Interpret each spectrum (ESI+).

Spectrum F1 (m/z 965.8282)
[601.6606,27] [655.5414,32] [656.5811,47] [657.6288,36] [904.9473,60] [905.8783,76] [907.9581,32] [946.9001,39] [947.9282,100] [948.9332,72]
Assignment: Tentative composition C61H109N2O6+. This ion alone may not settle the call. Observed at 1656 s.

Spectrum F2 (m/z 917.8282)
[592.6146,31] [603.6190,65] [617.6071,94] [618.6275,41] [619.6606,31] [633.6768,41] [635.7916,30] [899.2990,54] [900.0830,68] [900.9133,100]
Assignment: Tentative composition C57H109N2O6+. This scan alone may not settle the call. Observed at 1691 s.

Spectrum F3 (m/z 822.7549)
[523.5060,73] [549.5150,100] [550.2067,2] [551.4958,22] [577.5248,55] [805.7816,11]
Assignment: Tentative composition C51H100NO6+. This scan alone may not settle the call. Observed at 1660 s.

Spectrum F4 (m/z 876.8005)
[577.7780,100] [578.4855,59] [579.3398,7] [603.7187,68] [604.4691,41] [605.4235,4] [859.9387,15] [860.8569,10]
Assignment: Tentative composition C55H106NO6+. Observed at 1686 s.

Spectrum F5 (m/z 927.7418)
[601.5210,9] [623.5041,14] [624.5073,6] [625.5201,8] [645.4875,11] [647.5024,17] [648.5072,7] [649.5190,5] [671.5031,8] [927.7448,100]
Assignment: Tentative composition C59H100NaO6+. Observed at 1628 s.

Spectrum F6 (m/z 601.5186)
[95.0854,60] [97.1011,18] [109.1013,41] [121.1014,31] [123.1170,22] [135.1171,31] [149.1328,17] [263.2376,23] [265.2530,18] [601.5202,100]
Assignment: Tentative composition C39H69O4+. (p = 0.85). Observed at 1664 s.

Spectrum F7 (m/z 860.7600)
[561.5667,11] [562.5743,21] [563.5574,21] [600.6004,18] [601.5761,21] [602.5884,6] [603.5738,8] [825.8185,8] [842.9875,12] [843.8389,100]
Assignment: Tentative composition C54H100NO6+. What was isolated is the M+2 isotope of that ion. Observed at 1627 s.

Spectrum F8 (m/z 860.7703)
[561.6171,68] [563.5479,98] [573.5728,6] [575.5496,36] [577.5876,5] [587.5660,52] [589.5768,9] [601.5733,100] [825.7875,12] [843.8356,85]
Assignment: Tentative composition C54H102NO6+. Observed at 1649 s.

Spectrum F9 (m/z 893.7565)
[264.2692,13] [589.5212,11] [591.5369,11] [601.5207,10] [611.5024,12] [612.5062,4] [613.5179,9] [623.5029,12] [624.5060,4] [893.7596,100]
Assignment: Ion formula C56H102NaO6+; adduct and structure open. (p = 0.96). Observed at 1682 s.

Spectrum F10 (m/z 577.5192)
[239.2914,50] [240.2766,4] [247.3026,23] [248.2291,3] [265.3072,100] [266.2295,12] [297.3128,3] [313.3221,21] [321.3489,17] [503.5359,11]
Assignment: Tentative composition C37H69O4+. This scan alone may not settle the call. Observed at 1689 s.

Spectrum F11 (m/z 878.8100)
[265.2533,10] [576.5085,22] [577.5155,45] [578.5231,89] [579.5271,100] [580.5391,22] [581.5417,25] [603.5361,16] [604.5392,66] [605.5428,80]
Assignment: Tentative composition C55H106NO6+. What was isolated is the M+2 isotope of that ion. Observed at 1699 s.

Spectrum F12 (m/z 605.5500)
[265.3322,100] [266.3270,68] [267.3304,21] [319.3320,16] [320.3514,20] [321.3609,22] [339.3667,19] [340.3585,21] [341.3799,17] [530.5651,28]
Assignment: Ion formula C39H73O4+; adduct and structure open. This scan alone may not settle the call. Observed at 1697 s.

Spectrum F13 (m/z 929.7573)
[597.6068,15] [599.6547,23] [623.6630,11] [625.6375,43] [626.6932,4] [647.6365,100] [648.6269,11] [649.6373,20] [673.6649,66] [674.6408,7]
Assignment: Likely formula C59H102O6 ([M+Na]+, ion C59H102NaO6+). Class: Glycerolipids. This scan alone may not settle the call. (p = 0.90). Observed at 1654 s.

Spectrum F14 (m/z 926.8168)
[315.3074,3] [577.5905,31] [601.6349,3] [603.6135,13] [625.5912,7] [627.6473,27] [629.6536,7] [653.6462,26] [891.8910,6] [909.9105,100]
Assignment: Ion formula C59H108NO6+; adduct and structure open. This scan alone may not settle the call. Some main peaks are unassigned, so the spectrum may be mixed. Observed at 1677 s.

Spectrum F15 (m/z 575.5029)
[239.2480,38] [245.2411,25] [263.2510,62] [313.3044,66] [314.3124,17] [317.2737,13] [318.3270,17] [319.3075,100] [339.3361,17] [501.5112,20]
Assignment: Ion formula C37H67O4+; adduct and structure open. This scan alone may not settle the call. Observed at 1647 s.

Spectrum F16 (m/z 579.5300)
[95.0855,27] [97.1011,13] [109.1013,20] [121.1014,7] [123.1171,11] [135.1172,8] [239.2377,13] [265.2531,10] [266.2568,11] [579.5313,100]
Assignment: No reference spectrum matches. No confident formula. Low-mass fragments fit 109.1013 C8H13+, 97.1011 C7H13+, 95.0855 C7H11+. Observed at 1697 s.

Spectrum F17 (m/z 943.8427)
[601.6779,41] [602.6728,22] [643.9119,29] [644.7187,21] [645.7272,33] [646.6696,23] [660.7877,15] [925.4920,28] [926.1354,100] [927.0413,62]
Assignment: Tentative composition C59H111N2O6+. This ion alone may not settle the call. Observed at 1696 s.

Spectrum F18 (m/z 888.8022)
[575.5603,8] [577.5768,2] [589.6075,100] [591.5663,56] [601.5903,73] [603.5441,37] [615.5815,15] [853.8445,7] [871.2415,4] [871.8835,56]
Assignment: Ion formula C56H106NO6+; adduct and structure open. This scan alone may not settle the call. Observed at 1677 s.

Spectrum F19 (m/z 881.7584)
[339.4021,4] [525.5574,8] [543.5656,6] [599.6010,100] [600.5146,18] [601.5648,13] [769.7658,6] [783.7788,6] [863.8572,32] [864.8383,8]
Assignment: Ion formula C57H101O6+; adduct and structure open. This scan alone may not settle the call. Observed at 1641 s.

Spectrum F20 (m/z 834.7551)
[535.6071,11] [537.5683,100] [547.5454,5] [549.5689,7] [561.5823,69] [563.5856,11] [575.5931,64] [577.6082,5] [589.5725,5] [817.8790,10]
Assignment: Tentative composition C52H100NO6+. This scan alone may not settle the call. Observed at 1652 s.

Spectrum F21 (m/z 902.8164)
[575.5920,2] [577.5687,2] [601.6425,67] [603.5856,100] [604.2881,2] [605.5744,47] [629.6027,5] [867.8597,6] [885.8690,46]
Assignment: Tentative composition C57H108NO6+. Observed at 1699 s.

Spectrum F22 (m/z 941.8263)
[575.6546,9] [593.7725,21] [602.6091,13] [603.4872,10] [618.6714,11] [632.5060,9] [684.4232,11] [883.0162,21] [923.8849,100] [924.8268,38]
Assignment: Tentative composition C59H109N2O6+. This ion alone may not settle the call. Observed at 1667 s.

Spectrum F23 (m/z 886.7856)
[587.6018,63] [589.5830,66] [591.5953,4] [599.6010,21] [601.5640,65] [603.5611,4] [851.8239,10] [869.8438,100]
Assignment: Tentative composition C56H104NO6+. Observed at 1649 s.

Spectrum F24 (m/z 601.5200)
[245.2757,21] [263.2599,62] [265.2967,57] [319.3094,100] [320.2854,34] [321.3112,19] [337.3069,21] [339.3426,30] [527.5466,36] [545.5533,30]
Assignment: Tentative composition C39H69O4+. This scan alone may not settle the call. Observed at 1639 s.

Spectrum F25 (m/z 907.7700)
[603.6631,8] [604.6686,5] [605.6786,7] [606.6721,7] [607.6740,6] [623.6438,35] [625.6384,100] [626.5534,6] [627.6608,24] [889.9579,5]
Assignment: Ion formula C57H104NaO6+; adduct and structure open. This scan alone may not settle the call. Observed at 1695 s.

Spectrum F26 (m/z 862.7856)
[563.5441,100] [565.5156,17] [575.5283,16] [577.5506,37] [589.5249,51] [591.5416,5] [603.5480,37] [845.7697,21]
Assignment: Ion formula C54H104NO6+; adduct and structure open. Observed at 1677 s.

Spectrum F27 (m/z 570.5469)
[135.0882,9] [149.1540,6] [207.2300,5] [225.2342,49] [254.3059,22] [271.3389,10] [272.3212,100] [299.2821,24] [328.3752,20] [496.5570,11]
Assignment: Tentative composition C35H72NO4+. This scan alone may not settle the call. Observed at 1659 s.

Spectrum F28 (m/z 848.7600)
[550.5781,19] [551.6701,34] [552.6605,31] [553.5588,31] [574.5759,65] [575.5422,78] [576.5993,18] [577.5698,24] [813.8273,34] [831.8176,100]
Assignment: Tentative composition C53H100NO6+. What was isolated is the M+2 isotope of that ion. Observed at 1643 s.

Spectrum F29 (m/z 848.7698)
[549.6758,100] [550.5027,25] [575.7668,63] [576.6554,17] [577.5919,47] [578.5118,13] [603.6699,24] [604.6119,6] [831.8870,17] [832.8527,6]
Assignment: Tentative composition C53H102NO6+. Observed at 1658 s.

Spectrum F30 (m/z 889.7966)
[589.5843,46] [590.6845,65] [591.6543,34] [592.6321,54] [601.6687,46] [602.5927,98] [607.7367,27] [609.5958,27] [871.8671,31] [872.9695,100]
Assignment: Tentative composition C55H105N2O6+. This ion alone may not settle the call. Observed at 1669 s.

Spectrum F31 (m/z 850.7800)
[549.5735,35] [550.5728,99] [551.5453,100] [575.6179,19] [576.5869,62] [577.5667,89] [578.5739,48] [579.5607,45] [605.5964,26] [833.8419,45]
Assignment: Tentative composition C53H102NO6+. What was isolated is the M+2 isotope of that ion. Observed at 1661 s.

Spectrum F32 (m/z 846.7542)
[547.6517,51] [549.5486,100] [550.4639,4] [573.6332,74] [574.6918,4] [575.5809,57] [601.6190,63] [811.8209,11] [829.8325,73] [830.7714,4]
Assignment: Tentative composition C53H100NO6+. Observed at 1632 s.

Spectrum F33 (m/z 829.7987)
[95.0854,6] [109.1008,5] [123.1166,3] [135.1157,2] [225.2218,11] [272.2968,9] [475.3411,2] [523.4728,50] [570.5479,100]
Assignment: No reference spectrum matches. No confident formula. Low-mass fragments fit 109.1008 C8H13+, 95.0854 C7H11+. Observed at 1658 s.

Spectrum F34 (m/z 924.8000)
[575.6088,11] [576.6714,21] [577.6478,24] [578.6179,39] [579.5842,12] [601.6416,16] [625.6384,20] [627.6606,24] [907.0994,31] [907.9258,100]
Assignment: Tentative composition C59H106NO6+. Some main peaks are unassigned, so the spectrum may be mixed. Observed at 1643 s.

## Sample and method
Organism: Homo sapiens
Acquired on: LTQ Velos ETD
Study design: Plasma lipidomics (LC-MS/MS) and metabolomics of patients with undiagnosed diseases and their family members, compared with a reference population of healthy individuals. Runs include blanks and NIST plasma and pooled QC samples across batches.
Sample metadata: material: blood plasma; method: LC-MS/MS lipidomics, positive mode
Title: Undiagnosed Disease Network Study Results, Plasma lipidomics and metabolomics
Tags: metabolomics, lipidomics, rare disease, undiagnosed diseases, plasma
